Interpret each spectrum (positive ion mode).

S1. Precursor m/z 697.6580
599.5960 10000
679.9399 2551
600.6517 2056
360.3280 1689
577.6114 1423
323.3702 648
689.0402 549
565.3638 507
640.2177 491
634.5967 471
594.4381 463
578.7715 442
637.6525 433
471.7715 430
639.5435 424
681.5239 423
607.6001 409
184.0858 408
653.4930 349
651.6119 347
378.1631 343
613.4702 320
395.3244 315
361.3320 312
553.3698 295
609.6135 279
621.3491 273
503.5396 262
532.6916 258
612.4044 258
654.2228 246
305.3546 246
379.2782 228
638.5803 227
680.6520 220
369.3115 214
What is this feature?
Likely the lipid FA 22:1 amide (C22H43NO, [2M+Na]+). This ion alone may not settle the call. Estimated probability 0.87. Observed at 38.1 min.

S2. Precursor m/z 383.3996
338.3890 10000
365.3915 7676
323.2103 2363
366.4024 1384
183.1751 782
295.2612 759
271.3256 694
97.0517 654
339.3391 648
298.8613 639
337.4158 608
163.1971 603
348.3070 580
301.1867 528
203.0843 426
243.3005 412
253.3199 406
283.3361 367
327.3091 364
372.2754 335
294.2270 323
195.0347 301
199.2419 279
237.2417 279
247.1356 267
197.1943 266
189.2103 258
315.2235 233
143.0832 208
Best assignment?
Best ion formula, uncertain: C24H51N2O+. Observed at 38.0 min.

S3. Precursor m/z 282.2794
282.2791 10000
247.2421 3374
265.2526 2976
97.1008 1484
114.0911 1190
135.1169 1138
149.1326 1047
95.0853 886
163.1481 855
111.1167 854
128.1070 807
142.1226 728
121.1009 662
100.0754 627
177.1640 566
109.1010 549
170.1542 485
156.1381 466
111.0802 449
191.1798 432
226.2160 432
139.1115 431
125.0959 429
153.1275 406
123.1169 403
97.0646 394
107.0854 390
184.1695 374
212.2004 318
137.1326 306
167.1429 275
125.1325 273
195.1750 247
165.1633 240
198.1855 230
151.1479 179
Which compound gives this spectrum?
A weak lead: FA 18:1 amide, C18H35NO, [M+H]+. Estimated probability 0.53. Observed at 38.2 min.
Assigned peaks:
95.0853 = C7H11+
97.0646 = C6H9O+
97.1008 = C7H13+
100.0754 = C5H10NO+
107.0854 = C8H11+
109.1010 = C8H13+
111.0802 = C7H11O+
111.1167 = C8H15+
114.0911 = C6H12NO+
121.1009 = C9H13+
123.1169 = C9H15+
125.0959 = C8H13O+
125.1325 = C9H17+
128.1070 = C7H14NO+
135.1169 = C10H15+
137.1326 = C10H17+
139.1115 = C9H15O+
142.1226 = C8H16NO+
149.1326 = C11H17+
151.1479 = C11H19+
153.1275 = C10H17O+
156.1381 = C9H18NO+
165.1633 = C12H21+
167.1429 = C11H19O+
170.1542 = C10H20NO+
184.1695 = C11H22NO+
195.1750 = C13H23O+
198.1855 = C12H24NO+
212.2004 = C13H26NO+
226.2160 = C14H28NO+
247.2421 = C18H31+
265.2526 = C18H33O+
282.2791 = C18H36NO+ precursor

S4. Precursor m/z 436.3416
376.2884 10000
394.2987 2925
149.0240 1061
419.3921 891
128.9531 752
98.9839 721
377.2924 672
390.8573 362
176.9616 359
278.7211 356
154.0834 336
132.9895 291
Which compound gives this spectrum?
Composition C26H46NO4+; not identified further. This scan alone may not settle the call. Observed at 38.6 min.

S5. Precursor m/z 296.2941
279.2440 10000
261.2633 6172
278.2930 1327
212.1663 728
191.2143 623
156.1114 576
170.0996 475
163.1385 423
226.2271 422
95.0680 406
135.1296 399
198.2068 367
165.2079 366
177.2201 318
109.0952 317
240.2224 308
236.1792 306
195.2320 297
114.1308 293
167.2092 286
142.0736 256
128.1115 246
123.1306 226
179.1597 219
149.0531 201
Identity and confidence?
Composition C19H38NO+; not identified further. This scan alone may not settle the call. Much of the strong signal is not assigned to this ion. Observed at 38.5 min.

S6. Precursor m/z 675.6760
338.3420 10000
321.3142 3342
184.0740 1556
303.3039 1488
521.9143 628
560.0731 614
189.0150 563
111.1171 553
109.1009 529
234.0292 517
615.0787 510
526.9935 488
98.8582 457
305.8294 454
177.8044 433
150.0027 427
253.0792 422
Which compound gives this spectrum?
Likely the lipid FA 22:1 amide (C22H43NO, [2M+H]+). This ion alone may not settle the call. Estimated probability 0.84. Observed at 38.0 min.
Assigned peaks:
109.1009 = C8H13+
111.1171 = C8H15+
303.3039 = C22H39+
321.3142 = C22H41O+
338.3420 = C22H44NO+

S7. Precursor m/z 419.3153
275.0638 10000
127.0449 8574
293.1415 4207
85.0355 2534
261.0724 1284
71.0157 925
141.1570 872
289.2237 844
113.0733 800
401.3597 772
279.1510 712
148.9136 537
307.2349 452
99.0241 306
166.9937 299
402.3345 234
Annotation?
Best ion formula, uncertain: C26H43O4+. This scan alone may not settle the call. Much of the strong signal is not assigned to this ion. Observed at 38.0 min.

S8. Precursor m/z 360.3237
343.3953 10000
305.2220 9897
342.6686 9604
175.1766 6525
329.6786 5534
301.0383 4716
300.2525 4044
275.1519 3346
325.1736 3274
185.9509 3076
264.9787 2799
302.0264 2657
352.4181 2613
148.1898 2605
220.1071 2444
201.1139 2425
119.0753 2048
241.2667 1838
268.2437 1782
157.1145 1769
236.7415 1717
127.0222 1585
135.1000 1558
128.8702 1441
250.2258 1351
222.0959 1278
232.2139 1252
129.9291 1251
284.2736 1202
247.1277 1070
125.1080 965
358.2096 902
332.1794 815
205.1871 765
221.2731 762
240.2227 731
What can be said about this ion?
Composition C22H43NNaO+; not identified further. This ion alone may not settle the call. Observed at 38.9 min.

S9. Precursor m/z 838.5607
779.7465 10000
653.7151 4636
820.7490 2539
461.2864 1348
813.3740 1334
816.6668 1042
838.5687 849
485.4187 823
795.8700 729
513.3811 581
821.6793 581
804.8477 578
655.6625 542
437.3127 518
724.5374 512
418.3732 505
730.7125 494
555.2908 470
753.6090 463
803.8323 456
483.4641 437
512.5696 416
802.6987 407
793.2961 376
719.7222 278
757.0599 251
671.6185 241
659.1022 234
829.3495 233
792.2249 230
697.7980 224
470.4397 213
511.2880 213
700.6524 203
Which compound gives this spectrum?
Best ion formula, uncertain: C46H81NO10P+. This scan alone may not settle the call. Much of the strong signal is not assigned to this ion. Observed at 37.8 min.

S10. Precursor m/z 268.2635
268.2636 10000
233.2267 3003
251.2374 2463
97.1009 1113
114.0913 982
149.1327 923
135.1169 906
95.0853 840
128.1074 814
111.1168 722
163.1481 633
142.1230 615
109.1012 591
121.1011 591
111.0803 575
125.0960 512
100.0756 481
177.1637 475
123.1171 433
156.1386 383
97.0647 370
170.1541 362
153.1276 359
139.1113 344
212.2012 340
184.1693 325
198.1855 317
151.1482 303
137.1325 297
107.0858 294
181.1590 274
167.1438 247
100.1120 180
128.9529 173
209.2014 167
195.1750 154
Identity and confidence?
A weak lead: FA 17:1 amide, C17H33NO, [M+H]+. Estimated probability 0.58. Observed at 38.3 min.
Assigned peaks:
95.0853 = C7H11+
97.0647 = C6H9O+
97.1009 = C7H13+
100.0756 = C5H10NO+
100.1120 = C6H14N+
107.0858 = C8H11+
109.1012 = C8H13+
111.0803 = C7H11O+
111.1168 = C8H15+
114.0913 = C6H12NO+
121.1011 = C9H13+
123.1171 = C9H15+
125.0960 = C8H13O+
128.1074 = C7H14NO+
135.1169 = C10H15+
137.1325 = C10H17+
139.1113 = C9H15O+
142.1230 = C8H16NO+
151.1482 = C11H19+
153.1276 = C10H17O+
156.1386 = C9H18NO+
167.1438 = C11H19O+
170.1541 = C10H20NO+
181.1590 = C12H21O+
184.1693 = C11H22NO+
195.1750 = C13H23O+
198.1855 = C12H24NO+
212.2012 = C13H26NO+
233.2267 = C17H29+
251.2374 = C17H31O+
268.2636 = C17H34NO+ precursor

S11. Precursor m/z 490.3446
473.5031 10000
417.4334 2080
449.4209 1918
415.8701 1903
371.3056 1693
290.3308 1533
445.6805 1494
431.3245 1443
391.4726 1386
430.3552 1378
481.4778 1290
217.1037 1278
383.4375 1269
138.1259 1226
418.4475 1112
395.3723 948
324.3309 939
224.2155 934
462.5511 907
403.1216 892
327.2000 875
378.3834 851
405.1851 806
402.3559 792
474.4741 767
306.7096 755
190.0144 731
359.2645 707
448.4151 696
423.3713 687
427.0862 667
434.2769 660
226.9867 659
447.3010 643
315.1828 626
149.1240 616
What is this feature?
Best ion formula, uncertain: C29H49NO3P+. This ion alone may not settle the call. Much of the strong signal is not assigned to this ion. Observed at 37.2 min.

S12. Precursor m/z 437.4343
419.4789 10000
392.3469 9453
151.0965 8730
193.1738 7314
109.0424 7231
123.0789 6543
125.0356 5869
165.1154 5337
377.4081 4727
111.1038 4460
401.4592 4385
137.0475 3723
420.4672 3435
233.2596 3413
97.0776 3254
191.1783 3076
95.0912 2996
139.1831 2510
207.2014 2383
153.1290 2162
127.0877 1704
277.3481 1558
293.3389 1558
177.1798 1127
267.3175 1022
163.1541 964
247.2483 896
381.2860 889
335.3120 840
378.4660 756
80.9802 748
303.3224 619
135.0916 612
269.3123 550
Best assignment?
Composition C29H57O2+; not identified further. This scan alone may not settle the call. Much of the strong signal is not assigned to this ion. Observed at 38.6 min.

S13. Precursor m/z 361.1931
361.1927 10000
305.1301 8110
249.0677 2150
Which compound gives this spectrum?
Best ion formula, uncertain: C21H30O3P+. Class: Benzene and substituted derivatives. Estimated probability 0.63. Observed at 37.1 min.
Assigned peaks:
249.0677 = C13H14O3P+
305.1301 = C17H22O3P+
361.1927 = C21H30O3P+ precursor
Chance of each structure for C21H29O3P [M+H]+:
CC(C)(C)c1ccc(OP(C)(=O)Oc2ccc(C(C)(C)C)cc2)cc1, p=0.10
CC(C)(C)c1ccccc1OP(C)(=O)Oc1ccccc1C(C)(C)C (in silico), p=0.03
other, p=0.87

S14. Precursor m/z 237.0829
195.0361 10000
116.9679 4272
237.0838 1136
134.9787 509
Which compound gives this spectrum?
Probably not a sample metabolite as such: calcium adduct ion, CaC8H21O3S+. Estimated probability 0.93. Observed at 38.8 min.

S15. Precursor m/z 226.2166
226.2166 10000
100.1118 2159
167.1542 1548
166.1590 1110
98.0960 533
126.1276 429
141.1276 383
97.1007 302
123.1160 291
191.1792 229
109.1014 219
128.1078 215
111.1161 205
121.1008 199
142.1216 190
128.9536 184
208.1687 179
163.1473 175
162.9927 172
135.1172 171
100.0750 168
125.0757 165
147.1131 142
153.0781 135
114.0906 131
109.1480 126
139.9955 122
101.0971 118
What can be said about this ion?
C14H28NO+; most likely C14H27NO as [M+H]+. No structure assigned. Estimated probability 0.80. Observed at 38.7 min.
Assigned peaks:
97.1007 = C7H13+
98.0960 = C6H12N+
100.0750 = C5H10NO+
100.1118 = C6H14N+
109.1014 = C8H13+
111.1161 = C8H15+
114.0906 = C6H12NO+
121.1008 = C9H13+
123.1160 = C9H15+
126.1276 = C8H16N+
128.1078 = C7H14NO+
141.1276 = C9H17O+
163.1473 = C12H19+
166.1590 = C11H20N+
191.1792 = C14H23+
226.2166 = C14H28NO+ precursor

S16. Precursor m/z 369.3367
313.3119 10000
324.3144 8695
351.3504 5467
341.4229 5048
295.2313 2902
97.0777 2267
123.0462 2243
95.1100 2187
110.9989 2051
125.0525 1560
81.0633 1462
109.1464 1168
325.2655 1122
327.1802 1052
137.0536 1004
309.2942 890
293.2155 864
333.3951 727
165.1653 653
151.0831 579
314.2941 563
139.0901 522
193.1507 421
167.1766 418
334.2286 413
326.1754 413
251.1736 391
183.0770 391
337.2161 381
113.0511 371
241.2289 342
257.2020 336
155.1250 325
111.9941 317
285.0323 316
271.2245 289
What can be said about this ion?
Composition C23H45O3+; not identified further. This scan alone may not settle the call. Much of the strong signal is not assigned to this ion. Observed at 39.1 min.

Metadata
Source: Homo sapiens
MS platform: LTQ Orbitrap Velos
Method: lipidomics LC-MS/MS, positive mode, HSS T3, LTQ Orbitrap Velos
Treatment: icMERS-CoV infection
Material: primary lung fibroblasts
Time: 12 h
Title: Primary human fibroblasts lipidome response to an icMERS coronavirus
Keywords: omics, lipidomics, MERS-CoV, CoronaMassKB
